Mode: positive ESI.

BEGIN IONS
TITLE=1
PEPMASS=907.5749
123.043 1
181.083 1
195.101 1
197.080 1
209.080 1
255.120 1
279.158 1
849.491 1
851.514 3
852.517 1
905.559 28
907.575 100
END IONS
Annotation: Best ion formula, uncertain: C48H84NaO14+. A better scan would help confirm this. Observed at 441 s.

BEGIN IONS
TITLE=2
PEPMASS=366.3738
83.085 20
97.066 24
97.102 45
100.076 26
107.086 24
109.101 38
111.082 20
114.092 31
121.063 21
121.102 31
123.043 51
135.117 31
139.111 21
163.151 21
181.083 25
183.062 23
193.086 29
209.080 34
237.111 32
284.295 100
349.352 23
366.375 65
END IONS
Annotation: Probably FA 24:1 amide, C24H47NO, as [M+H]+. Observed at 438 s.

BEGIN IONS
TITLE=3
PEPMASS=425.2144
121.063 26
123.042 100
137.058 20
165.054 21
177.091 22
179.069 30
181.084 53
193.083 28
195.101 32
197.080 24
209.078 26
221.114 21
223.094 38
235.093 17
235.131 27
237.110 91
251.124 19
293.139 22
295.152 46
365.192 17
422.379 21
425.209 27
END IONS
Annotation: C20H34NaO8+; most likely C20H34O8 as [M+Na]+. No structure assigned. (p = 0.89). Observed at 440 s.
Peaks:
- 121.063 C6H10NaO+
- 165.054 C7H10NaO3+
- 177.091 C11H13O2+
- 179.069 C8H12NaO3+
- 181.084 C8H14NaO3+
- 193.083 C9H14NaO3+
- 195.101 C9H16NaO3+
- 197.080 C8H14NaO4+
- 221.114 C11H18NaO3+
- 223.094 C10H16NaO4+
- 235.093 C11H16NaO4+ (C9H18O4 lost)
- 235.131 C12H20NaO3+ (C8H14O5 lost)
- 237.110 C11H18NaO4+ (C9H16O4 lost)
- 251.124 C12H20NaO4+ (C8H14O4 lost)
- 293.139 C14H22NaO5+ (C6H12O3 lost)
- 295.152 C14H24NaO5+ (C6H10O3 lost)
- 365.192 C18H30NaO6+ (C2H4O2 lost)

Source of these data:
Sample origin: ChrysosporiumMerdarium
Instrument: impact HD
Preparation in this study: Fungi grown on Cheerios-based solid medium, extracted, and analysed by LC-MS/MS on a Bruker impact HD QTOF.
Material: fungal culture extract
Medium: Cheerios-based medium
Data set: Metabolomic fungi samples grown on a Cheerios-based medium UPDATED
